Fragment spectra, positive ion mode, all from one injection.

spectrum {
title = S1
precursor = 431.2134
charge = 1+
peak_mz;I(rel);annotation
70.0654;473;C4H8N+
72.0810;321;C4H10N+
84.0808;413;C5H10N+
86.0965;609;C5H12N+
110.0714;576;C5H8N3+
129.1024;447;C6H13N2O+
152.0819;1000;C7H10N3O+
269.1607;227;C12H21N4O3+
311.1712;682;
395.1922;265;C18H27N4O6+ (loss of 2 H2O)
}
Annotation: Likely formula C18H30N4O8 ([M+H]+, ion C18H31N4O8+). Estimated probability 0.78. RT 0.6 min.
Candidates for C18H30N4O8 [M+H]+, with the chance of each: CC(C)CC(NC(=O)C(Cc1c[nH]cn1)NCC1(O)OC(CO)C(O)C1O)C(=O)O (in silico), p=6% | CC(C)CC(NC(=O)C(Cc1cnc[nH]1)NC1OC(CO)C(O)C(O)C1O)C(=O)O, p=5% | CCC(C)C(NC(=O)C(Cc1c[nH]cn1)NCC1(O)OC(CO)C(O)C1O)C(=O)O (in silico), p=3% | other, p=86%

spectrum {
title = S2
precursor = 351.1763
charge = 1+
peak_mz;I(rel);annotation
70.0654;88;C4H8N+
72.0810;446;C4H10N+
84.0808;82;C5H10N+
86.0965;207;C5H12N+
114.0914;1000;C6H12NO+
129.1024;71;C6H13N2O+
185.1287;96;C9H17N2O2+
189.1236;199;C8H17N2O3+
231.1338;527;C10H19N2O4+
267.1337;121;C13H19N2O4+ (loss of CH8O4)
}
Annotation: Likely formula C14H26N2O8 ([M+H]+, ion C14H27N2O8+). Estimated probability 0.81. RT 0.5 min.
Candidates for C14H26N2O8 [M+H]+, with the chance of each: CC(NC(=O)C(NC1OC(CO)C(O)C(O)C1O)C(C)C)C(=O)O (in silico), p=10% | other, p=90%

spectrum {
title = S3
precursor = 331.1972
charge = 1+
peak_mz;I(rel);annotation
70.0654;121;C4H8N+
72.0810;139;C4H10N+
84.0808;75;C5H10N+
86.0964;1000;C5H12N+
129.1024;154;C6H13N2O+
131.1181;174;C6H15N2O+
200.1033;96;C8H14N3O3+
201.0873;140;C8H13N2O4+
215.1389;79;C10H19N2O3+
242.1497;131;C11H20N3O3+ (loss of C3H7NO2)
}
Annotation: [M+H]+ of C14H26N4O5; a weak lead is Leu-Gln-Ala, CC(C)CC(N)C(=O)NC(CCC(N)=O)C(=O)NC(C)C(=O)O or something close to it. Estimated probability 0.51. RT 0.6 min.

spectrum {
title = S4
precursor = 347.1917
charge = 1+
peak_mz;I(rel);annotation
60.0448;159;C2H6NO+
70.0654;260;C4H8N+
72.0810;286;C4H10N+
84.0808;229;C5H10N+
86.0965;1000;C5H12N+
105.0660;138;C3H9N2O2+
129.1024;344;C6H13N2O+
173.1286;224;C8H17N2O2+
185.1650;143;C10H21N2O+
201.1237;315;C9H17N2O3+
}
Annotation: [M+H]+ of C14H26N4O6; a weak lead is Leu-Gln-Ser, CC(C)CC(N)C(=O)NC(CCC(N)=O)C(=O)NC(CO)C(=O)O or something close to it. Estimated probability 0.52. RT 0.6 min.

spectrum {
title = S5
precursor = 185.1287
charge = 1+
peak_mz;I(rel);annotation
70.0654;193;C4H8N+
72.0810;113;C4H10N+
84.0808;63;C5H10N+
84.9597;65;
85.0284;63;C4H5O2+
86.0965;1000;C5H12N+ (loss of C4H5NO2)
87.0999;64;
117.9798;62;
157.1335;107;C8H17N2O+ (loss of CO)
163.9401;61;
}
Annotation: Likely formula C9H16N2O2 ([M+H]+, ion C9H17N2O2+). Estimated probability 0.80. RT 0.6 min.

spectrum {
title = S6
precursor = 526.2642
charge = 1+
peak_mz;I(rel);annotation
70.0654;639;C4H8N+
72.0810;211;C4H10N+
84.0809;400;C5H10N+
86.0965;723;C5H12N+
110.0714;1000;C5H8N3+
129.1024;627;C6H13N2O+
136.0760;138;C8H10NO+
156.0767;132;C6H10N3O2+
201.1238;181;C9H17N2O3+
285.1193;182;C11H17N4O5+
}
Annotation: Best ion formula, uncertain: C22H36N7O8+. Estimated probability 0.78. RT 0.5 min.

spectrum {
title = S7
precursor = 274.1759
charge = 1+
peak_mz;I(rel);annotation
69.0450;71;C3H5N2+
84.0809;83;C5H10N+
86.0965;1000;C5H12N+
99.0553;114;C4H7N2O+
117.0660;144;C4H9N2O2+
132.1021;216;C6H14NO2+
145.0609;127;C5H9N2O3+
157.1335;453;C8H17N2O+
161.0920;95;C6H13N2O3+
185.1287;180;C9H17N2O2+ (loss of C3H7NO2)
}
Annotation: Likely formula C12H23N3O4 ([M+H]+, ion C12H24N3O4+). Estimated probability 0.93. RT 0.6 min.
Candidates for C12H23N3O4 [M+H]+, with the chance of each: Ile-Ala-Ala, CCC(C)C(N)C(=O)NC(C)C(=O)NC(C)C(=O)O, p=13% | Leu-Ala-Ala, CC(C)CC(N)C(=O)NC(C)C(=O)NC(C)C(=O)O, p=7% | Ala-Ile-Ala, CCC(C)C(NC(=O)C(C)N)C(=O)NC(C)C(=O)O, p=5% | Ala-Leu-Ala, CC(C)CC(NC(=O)C(C)N)C(=O)NC(C)C(=O)O, p=3% | other, p=72%

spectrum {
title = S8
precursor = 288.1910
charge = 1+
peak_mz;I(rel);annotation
70.0654;101;C4H8N+
72.0810;330;C4H10N+
86.0965;1000;C5H12N+
143.1181;72;C7H15N2O+
173.1286;73;C8H17N2O2+
175.1079;134;C7H15N2O3+
175.1191;67;
185.1651;443;C10H21N2O+
187.1443;63;C9H19N2O2+
213.1598;136;C11H21N2O2+ (loss of C2H5NO2)
}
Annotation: [M+H]+ of C13H25N3O4; a weak lead is Ile-Val-Gly, CCC(C)C(N)C(=O)NC(C(=O)NCC(=O)O)C(C)C or something close to it. Estimated probability 0.51. RT 0.5 min.
Candidates for C13H25N3O4 [M+H]+, with the chance of each: Ile-Val-Gly, CCC(C)C(N)C(=O)NC(C(=O)NCC(=O)O)C(C)C, p=43% | Val-Ile-Gly, CCC(C)C(NC(=O)C(N)C(C)C)C(=O)NCC(=O)O, p=4% | other, p=53%

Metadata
Organism: Bacteroides thetatiotaomicron
Instrument: Q Exactive
Preparation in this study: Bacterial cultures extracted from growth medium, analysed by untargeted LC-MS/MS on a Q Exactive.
Material: bacterial culture
Time: 0 h
Strain: G000011065 | Bacteroides thetaiotaomicron ATCC 29741
Treatment: bile acids added
Data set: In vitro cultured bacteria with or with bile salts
